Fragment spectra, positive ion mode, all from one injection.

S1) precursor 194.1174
58.0656 (154, C3H8N+ (C8H8O2 lost)), 59.0496 (27, C3H7O+ (C8H9NO lost)), 81.0699 (19, C6H9+ (C5H7NO2 lost)), 89.0596 (48), 93.0699 (25, C7H9+ (C4H7NO2 lost)), 105.0698 (19, C8H9+ (C3H7NO2 lost)), 107.0490 (27, C7H7O+ (C4H9NO lost)), 133.1010 (21, C10H13+ (CH3NO2 lost)), 135.0440 (456, C8H7O2+ (C3H9N lost)), 135.1165 (26, C10H15+ (CHNO2 lost)), 136.0471 (32), 138.0660 (19), 145.0283 (76), 149.0597 (19, C9H9O2+ (C2H7N lost)), 163.0388 (18), 170.9730 (16), 177.0546 (122), 194.1174 (999, precursor)
What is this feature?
Best ion formula, uncertain: C11H16NO2+. tR 3.5 min.
Candidates for C11H16NO2 [M]+, with the chance of each: (4-carboxyphenyl)methyl-trimethylazanium, C[N+](C)(C)Cc1ccc(C(=O)O)cc1: 0.16; none of these: 0.84

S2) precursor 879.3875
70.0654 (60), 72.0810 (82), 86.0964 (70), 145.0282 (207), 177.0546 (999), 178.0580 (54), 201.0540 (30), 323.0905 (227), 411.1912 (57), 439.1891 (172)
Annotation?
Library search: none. No formula scored well. Small ions: 86.0964 C5H12N+, 72.0810 C4H10N+, 70.0654 C4H8N+. tR 3.5 min.

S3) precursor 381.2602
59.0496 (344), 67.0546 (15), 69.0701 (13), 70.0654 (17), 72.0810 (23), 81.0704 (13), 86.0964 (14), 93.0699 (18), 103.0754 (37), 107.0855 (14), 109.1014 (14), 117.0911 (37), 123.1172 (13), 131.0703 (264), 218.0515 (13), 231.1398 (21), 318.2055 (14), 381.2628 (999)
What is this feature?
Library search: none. No formula scored well. Small ions: 117.0911 C6H13O2+, 103.0754 C5H11O2+, 93.0699 C7H9+, 72.0810 C4H10N+, 70.0654 C4H8N+, 59.0496 C3H7O+. tR 3.4 min.

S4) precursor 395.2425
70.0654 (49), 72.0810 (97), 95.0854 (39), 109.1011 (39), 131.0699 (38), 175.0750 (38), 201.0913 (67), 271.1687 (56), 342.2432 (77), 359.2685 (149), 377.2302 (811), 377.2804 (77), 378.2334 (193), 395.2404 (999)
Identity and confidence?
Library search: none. No formula scored well. Small ions: 72.0810 C4H10N+, 70.0654 C4H8N+. tR 3.5 min.

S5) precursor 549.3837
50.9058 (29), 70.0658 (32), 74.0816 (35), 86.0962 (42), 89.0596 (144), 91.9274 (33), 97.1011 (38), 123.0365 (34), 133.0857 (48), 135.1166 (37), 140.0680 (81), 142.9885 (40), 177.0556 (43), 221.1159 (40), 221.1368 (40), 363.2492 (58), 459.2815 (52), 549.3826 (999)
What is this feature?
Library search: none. No formula scored well. Small ions: 135.1166 C10H15+, 97.1011 C7H13+, 89.0596 C4H9O2+, 86.0962 C5H12N+, 70.0658 C4H8N+. Often a marker: 89.0596 (polyethylene glycol unit), 86.0962 (leucine or isoleucine immonium), 70.0658 (proline immonium); isomers are possible. tR 3.6 min.

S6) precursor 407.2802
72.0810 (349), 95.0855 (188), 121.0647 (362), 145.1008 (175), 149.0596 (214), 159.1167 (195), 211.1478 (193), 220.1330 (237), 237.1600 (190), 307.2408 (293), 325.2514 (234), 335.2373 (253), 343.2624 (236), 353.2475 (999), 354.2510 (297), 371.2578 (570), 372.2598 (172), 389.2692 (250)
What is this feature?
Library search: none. No formula scored well. Neutral losses: H2O to 389.2692, 2 H2O to 371.2578, 3 H2O to 353.2475. Small ions: 159.1167 C12H15+, 145.1008 C11H13+, 95.0855 C7H11+, 72.0810 C4H10N+. tR 3.4 min.

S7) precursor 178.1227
58.0656 (202, C3H8N+ (C8H8O lost)), 59.0735 (21), 91.0542 (114, C7H7+ (C4H9NO lost)), 117.0334 (42), 119.0491 (474, C8H7O+ (C3H9N lost)), 120.0524 (43), 145.0283 (143), 146.0318 (26), 147.0441 (17), 149.0596 (20), 178.1225 (999, precursor)
Which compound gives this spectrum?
The ion is C11H16NO+. A better scan would help confirm this. tR 3.5 min.
Candidates for C11H16NO [M]+, with the chance of each: (2-formylphenyl)methyl-trimethylazanium, C[N+](C)(C)Cc1ccccc1C=O: 0.28; trimethyl(phenacyl)azanium, C[N+](C)(C)CC(=O)c1ccccc1: 0.16; (3-formylphenyl)methyl-trimethylazanium, C[N+](C)(C)Cc1cccc(C=O)c1: 0.10; none of these: 0.46

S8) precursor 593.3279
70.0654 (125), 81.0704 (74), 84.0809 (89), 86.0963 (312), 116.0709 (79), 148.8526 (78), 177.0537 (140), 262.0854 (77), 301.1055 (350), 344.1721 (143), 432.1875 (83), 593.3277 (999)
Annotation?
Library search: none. No formula scored well. Small ions: 116.0709 C5H10NO2+, 86.0963 C5H12N+, 84.0809 C5H10N+, 81.0704 C6H9+, 70.0654 C4H8N+. Often a marker: 86.0963 (leucine or isoleucine immonium), 84.0809 (lysine or pipecolate immonium), 70.0654 (proline immonium); isomers are possible. tR 3.5 min.

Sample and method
Sample origin: Mus musculus
Instrument: Q Exactive
Preparation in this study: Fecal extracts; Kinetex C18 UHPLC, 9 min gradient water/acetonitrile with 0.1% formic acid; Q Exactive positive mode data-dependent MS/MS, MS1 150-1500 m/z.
Method: C18 UHPLC, Q Exactive, positive mode
Strain: C57BL/6N
Material: feces
Data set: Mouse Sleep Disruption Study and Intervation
